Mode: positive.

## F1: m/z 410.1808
	95.086,200 <C7H11+>
	126.092,233
	168.138,364 <C10H18NO+>
	196.134,604 <C11H18NO2+>
	215.140,204
	283.133,229 <C18H19O3+ (C2H9NO5 lost)>
	301.143,272 <C18H21O4+ (C2H7NO4 lost)>
	311.128,233 <C19H19O4+ (CH9NO4 lost)>
	315.123,191 <C18H19O5+ (C2H9NO3 lost)>
	329.139,529 <C19H21O5+ (CH7NO3 lost)>
	329.175,205
	347.149,499 <C19H23O6+ (CH5NO2 lost)>
	357.133,434
	357.171,274
	375.144,999
	375.182,308
	393.154,799 <C20H25O8+ (NH3 lost)>
	410.177,238
Result: The ion is C20H28NO8+. Observed at 331 s.

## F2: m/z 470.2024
	283.133,235
	297.149,247 <C19H21O3+ (C3H11NO7 lost)>
	311.128,265 <C19H19O4+ (C3H13NO6 lost)>
	329.139,307 <C19H21O5+ (C3H11NO5 lost)>
	343.154,313 <C20H23O5+ (C2H9NO5 lost)>
	353.139,246 <C21H21O5+ (CH11NO5 lost)>
	357.134,312 <C20H21O6+ (C2H11NO4 lost)>
	371.149,478 <C21H23O6+ (CH9NO4 lost)>
	371.187,237
	375.143,379
	389.160,570 <C21H25O7+ (CH7NO3 lost)>
	399.136,269
	399.188,262
	407.172,435 <C21H27O8+ (CH5NO2 lost)>
	417.148,557
	417.195,332
	435.163,999
	453.174,354
Result: Likely formula C22H28O10 ([M+NH4]+, ion C22H32NO10+). Observed at 331 s.

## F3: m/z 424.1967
	146.097,274
	253.159,155 <C18H21O+ (C3H9NO7 lost)>
	255.138,138 <C17H19O2+ (C4H11NO6 lost)>
	283.135,160 <C18H19O3+ (C3H11NO5 lost)>
	297.150,238 <C19H21O3+ (C2H9NO5 lost)>
	299.166,179 <C19H23O3+ (C2H7NO5 lost)>
	301.145,141 <C18H21O4+ (C3H9NO4 lost)>
	315.161,206
	317.177,207 <C19H25O4+ (C2H5NO4 lost)>
	325.145,261 <C20H21O4+ (CH9NO4 lost)>
	329.140,183 <C19H21O5+ (C2H9NO3 lost)>
	343.156,471
	361.167,382
	371.151,425 <C21H23O6+ (2 H2O + NH3 lost)>
	388.249,999
	389.162,793 <C21H25O7+ (H2O + NH3 lost)>
	407.132,140
	407.173,561
Result: Tentative composition C21H30NO8+. Observed at 332 s.

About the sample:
Source given for the study: environmental samples
MS platform: Q Exactive
Preparation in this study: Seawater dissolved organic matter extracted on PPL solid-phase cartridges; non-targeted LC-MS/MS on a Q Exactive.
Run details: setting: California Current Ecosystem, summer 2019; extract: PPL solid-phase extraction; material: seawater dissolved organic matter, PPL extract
Data set: Marine Environmental Metabolomics CCE 2019
